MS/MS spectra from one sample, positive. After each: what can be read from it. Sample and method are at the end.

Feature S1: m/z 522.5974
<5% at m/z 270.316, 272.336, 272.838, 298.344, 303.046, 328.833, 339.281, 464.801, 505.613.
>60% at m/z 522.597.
The ion is C36H76N+. Eluted at 251 s.

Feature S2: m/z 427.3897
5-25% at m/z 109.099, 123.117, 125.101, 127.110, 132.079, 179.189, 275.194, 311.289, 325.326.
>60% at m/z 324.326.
C25H51N2O3+; most likely C25H50N2O3 as [M+H]+. No structure assigned. Class: Carboxylic acids and derivatives. Estimated probability 0.88. Eluted at 447 s.
Peak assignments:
- 324.326: C21H42NO+
- 123.117: C9H15+
Possible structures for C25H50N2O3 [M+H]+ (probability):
- carboxymethyl-dimethyl-[3-(octadecanoylamino)propyl]azanium, CCCCCCCCCCCCCCCCCC(=O)NCCC[N+](C)(C)CC(=O)[O-] 0.44
- CC(C)CCCCCCCCCCCCCCC(=O)NCCC[N+](C)(C)CC(=O)[O-] 0.10
- not listed 0.46

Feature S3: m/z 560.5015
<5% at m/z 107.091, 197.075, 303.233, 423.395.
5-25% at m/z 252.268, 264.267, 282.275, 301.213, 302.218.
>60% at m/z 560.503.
The ion is C34H67NNaO3+. Another ion of the same compound would help confirm this. Eluted at 546 s.

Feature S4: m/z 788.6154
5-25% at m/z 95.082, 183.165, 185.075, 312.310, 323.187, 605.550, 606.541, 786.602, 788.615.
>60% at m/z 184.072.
C44H87NO8P+; most likely C44H86NO8P as [M+H]+. No structure assigned. Class: Glycerophospholipids. Estimated probability 0.94. Eluted at 578 s.
Peak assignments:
- 788.615: C44H87NO8P+ (precursor)
- 606.541: C38H72NO4+
- 605.550: C39H73O4+
- 184.072: C5H15NO4P+

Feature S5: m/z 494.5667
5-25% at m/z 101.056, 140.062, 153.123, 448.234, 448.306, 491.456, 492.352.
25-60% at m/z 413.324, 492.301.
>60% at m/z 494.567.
Best ion formula, uncertain: C34H72N+. This scan alone may not settle the call. Much of the strong signal is not assigned to this ion. Eluted at 495 s.

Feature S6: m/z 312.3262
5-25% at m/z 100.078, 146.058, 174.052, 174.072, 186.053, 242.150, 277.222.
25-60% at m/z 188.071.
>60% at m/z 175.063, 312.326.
Best ion formula, uncertain: C20H42NO+. This scan alone may not settle the call. Much of the strong signal is not assigned to this ion. Eluted at 611 s.

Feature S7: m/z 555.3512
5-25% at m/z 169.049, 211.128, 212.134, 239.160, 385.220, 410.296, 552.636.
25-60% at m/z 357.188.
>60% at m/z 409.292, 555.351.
Tentatively CCCCCCCCCC(CC(=O)O)OC(=O)CC(CCCCCCC)OC1OC(C)C(O)C(O)C1O or a related isomer (C28H52O9, [M+Na]+). This scan alone may not settle the call. Estimated probability 0.51. Eluted at 496 s.
Peak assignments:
- 555.351: C28H52NaO9+ (precursor)
- 409.292: C22H42NaO5+
- 239.160: C12H24NaO3+
- 169.049: C8H9O4+
Possible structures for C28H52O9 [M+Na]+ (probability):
- CCCCCCCCCC(CC(=O)O)OC(=O)CC(CCCCCCC)OC1OC(C)C(O)C(O)C1O 0.34
- CCCCCCCCCC(CC(=O)OC(CCCCCCC)CC(=O)O)OC1OC(C)C(O)C(O)C1O 0.11
- not listed 0.55

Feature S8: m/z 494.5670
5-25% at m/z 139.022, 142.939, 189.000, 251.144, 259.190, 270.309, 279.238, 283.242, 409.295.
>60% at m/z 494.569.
Best ion formula, uncertain: C34H72N+. This scan alone may not settle the call. Much of the strong signal is not assigned to this ion. Eluted at 487 s.

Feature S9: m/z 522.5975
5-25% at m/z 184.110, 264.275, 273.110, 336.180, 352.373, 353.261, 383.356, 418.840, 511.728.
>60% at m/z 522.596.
Best ion formula, uncertain: C36H76N+. Eluted at 514 s.

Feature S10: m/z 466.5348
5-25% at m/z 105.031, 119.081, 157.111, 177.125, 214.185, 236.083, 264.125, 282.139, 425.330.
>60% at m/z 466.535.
Best ion formula, uncertain: C32H68N+. Eluted at 283 s.

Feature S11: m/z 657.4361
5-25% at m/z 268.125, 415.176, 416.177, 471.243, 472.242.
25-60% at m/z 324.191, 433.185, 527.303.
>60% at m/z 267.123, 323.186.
Tentatively CC(C)(C)c1cc(CCC(=O)OCC(CO)(CO)COC(=O)CCc2cc(C(C)(C)C)c(O)c(C(C)(C)C)c2)cc(C(C)(C)C)c1O (C39H60O8, [M+H]+). Class: Benzene and substituted derivatives. Estimated probability 0.62. Eluted at 520 s.
Peak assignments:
- 527.303: C31H43O7+
- 472.242: C27H36O7+•
- 433.185: C23H29O8+
- 415.176: C23H27O7+
- 323.186: C18H27O5+
- 267.123: C14H19O5+
Possible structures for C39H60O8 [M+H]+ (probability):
- CC(C)(C)c1cc(CCC(=O)OCC(CO)(CO)COC(=O)CCc2cc(C(C)(C)C)c(O)c(C(C)(C)C)c2)cc(C(C)(C)C)c1O 0.62
- CC(C)(C)c1cc(CCC(=O)OCC(C)(COC(=O)CCc2cc(C(C)(C)C)c(O)c(C(C)(C)C)c2)C(O)O)cc(C(C)(C)C)c1O 0.07
- not listed 0.31

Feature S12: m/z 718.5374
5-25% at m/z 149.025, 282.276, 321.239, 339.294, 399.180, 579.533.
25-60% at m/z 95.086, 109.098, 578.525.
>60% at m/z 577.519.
The ion is C39H77NO8P+. Eluted at 472 s.

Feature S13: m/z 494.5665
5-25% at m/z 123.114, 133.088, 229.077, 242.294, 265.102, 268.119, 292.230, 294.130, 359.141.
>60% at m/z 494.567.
Best ion formula, uncertain: C34H72N+. Eluted at 478 s.

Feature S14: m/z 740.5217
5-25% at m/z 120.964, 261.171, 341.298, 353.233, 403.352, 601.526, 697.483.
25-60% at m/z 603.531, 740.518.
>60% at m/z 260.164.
Best ion formula, uncertain: C39H76NNaO8P+. This scan alone may not settle the call. Estimated probability 0.68. Eluted at 630 s.
Peak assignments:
- 740.518: C39H76NNaO8P+ (precursor)
- 603.531: C37H72NaO4+
- 403.352: C25H48NaO2+
- 353.233: C20H33O5+
- 260.164: C16H22NO2+

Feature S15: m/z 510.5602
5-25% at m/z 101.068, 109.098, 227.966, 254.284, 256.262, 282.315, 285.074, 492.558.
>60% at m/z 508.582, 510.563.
Best ion formula, uncertain: C34H72NO+. This scan alone may not settle the call. Much of the strong signal is not assigned to this ion. Eluted at 594 s.

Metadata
Source: Pseudomonas aeruginosa
Instrument: maXis
Sample metadata: treatment: bicarbonate; strain: PAO1
Title: Bicarbonate and Pseudomonas 3D
Keywords: 3D Microbial culture
Accession: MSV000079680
